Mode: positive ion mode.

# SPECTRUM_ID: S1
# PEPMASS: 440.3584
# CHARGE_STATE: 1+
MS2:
57.0706 [177](C4H9+) 59.0499 [999](C3H7O+) 62.0608 [66]
74.0969 [155] 102.0917 [67] 115.1117 [92](C7H15O+)
117.0912 [57](C6H13O2+) 173.1531 [82](C10H21O2+) 283.2639 [124]
340.3203 [248]
END
Likely formula C22H46O7 ([M+NH4]+, ion C22H50NO7+). Likely class: Organooxygen compounds. A better scan would help confirm this. Retention time: 573 s.
Ranked candidates for C22H46O7 [M+NH4]+: CCCCOCC(C)OCC(C)OCC(C)OCC(C)OCC(C)OCC(C)O 0.40; CCCCOC(C)COC(C)COC(C)COC(C)COC(C)COC(C)CO 0.13; CC(C)COC(C)COC(C)COC(C)COC(C)COC(C)COC(C)CO 0.05; other 0.42

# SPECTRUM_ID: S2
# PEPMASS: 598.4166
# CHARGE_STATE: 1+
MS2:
57.0342 [999](C3H5O+) 59.0499 [266](C3H7O+) 69.0704 [89](C5H9+)
74.0969 [234] 81.0700 [57](C6H9+) 89.0600 [65](C4H9O2+)
99.0808 [178](C6H11O+) 115.0753 [141](C6H11O2+) 157.1218 [185](C9H17O2+)
223.1244 [77] 312.1732 [55]
END
Tentative composition C29H60NO11+. Retention time: 578 s.

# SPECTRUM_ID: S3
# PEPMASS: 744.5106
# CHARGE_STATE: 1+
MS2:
57.0341 [57](C3H5O+) 59.0498 [999](C3H7O+) 74.0969 [43]
103.0756 [146](C5H11O2+) 115.0755 [85](C6H11O2+) 117.0911 [50](C6H13O2+)
131.0704 [571](C6H11O3+)
END
Likely formula C36H70O14 ([M+NH4]+, ion C36H74NO14+). Retention time: 573 s.

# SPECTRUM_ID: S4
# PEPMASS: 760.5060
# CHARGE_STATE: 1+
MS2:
59.0498 [999](C3H7O+) 87.0445 [78](C4H7O2+) 103.0758 [108](C5H11O2+)
117.0915 [81](C6H13O2+) 131.0704 [645](C6H11O3+)
END
Tentative composition C36H74NO15+. This spectrum alone may not be enough to confirm it. Retention time: 575 s.

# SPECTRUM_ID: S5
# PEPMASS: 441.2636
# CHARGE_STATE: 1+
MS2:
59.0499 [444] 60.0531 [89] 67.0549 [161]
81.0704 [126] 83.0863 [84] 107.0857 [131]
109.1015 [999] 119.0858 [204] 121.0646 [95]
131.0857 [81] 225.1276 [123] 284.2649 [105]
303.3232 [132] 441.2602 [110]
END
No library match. Formula: undetermined. Fragments with one fitting formula: 131.0857 C10H11+, 121.0646 C8H9O+, 119.0858 C9H11+, 109.1015 C8H13+, 107.0857 C8H11+, 81.0704 C6H9+. Retention time: 573 s.

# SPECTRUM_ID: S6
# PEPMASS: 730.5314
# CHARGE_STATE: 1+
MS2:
57.0342 [151](C3H5O+) 59.0499 [999](C3H7O+) 69.0704 [87](C5H9+)
97.0651 [80](C6H9O+) 115.0758 [329](C6H11O2+) 117.0915 [177](C6H13O2+)
650.4501 [41](C33H64NO11+ (loss of C3H12O2))
END
Tentative composition C36H76NO13+. Retention time: 574 s.
Ranked candidates for C36H72O13 [M+NH4]+: CC(O)COC(C)COC(C)COC(C)COC(C)COC(C)COC(C)COC(C)COC(C)COC(C)COC(C)COCC1CO1 (in silico) 0.12; other 0.88

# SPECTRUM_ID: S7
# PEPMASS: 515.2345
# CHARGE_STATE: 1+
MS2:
59.0498 [75](C3H7O+) 74.0971 [78](C4H12N+) 86.9300 [49]
107.0862 [51] 120.0447 [72](C7H6NO+) 250.1024 [443](C17H13FN+)
276.1190 [302](C19H15FN+) 292.1503 [104](C20H19FN+) 318.1271 [60]
336.1394 [109] 354.1499 [248] 396.1967 [999]
422.1743 [268]
END
Tentatively CC(C)c1c(C(=O)Nc2ccccc2)c(-c2ccccc2)c(-c2ccc(F)cc2)n1CCC(O)CC(=O)O (C31H31FN2O4, [M+H]+). Likely class: Pyrroles. Retention time: 572 s.
Ranked candidates for C31H31FN2O4 [M+H]+: CC(C)c1c(C(=O)Nc2ccccc2)c(-c2ccccc2)c(-c2ccc(F)cc2)n1CCC(O)CC(=O)O 0.68; other 0.32

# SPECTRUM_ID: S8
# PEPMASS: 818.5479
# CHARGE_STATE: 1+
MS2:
59.0499 [999](C3H7O+) 87.0447 [100](C4H7O2+) 103.0757 [161](C5H11O2+)
117.0914 [64](C6H13O2+) 131.0704 [554](C6H11O3+)
END
Tentative composition C39H80NO16+. Retention time: 576 s.

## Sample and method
Source given for the study: environmental samples
MS platform: Q Exactive HF
Preparation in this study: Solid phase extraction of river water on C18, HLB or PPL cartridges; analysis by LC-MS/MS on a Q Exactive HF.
This injection: extract: PPL solid phase extraction; material: river water dissolved organic matter
Title: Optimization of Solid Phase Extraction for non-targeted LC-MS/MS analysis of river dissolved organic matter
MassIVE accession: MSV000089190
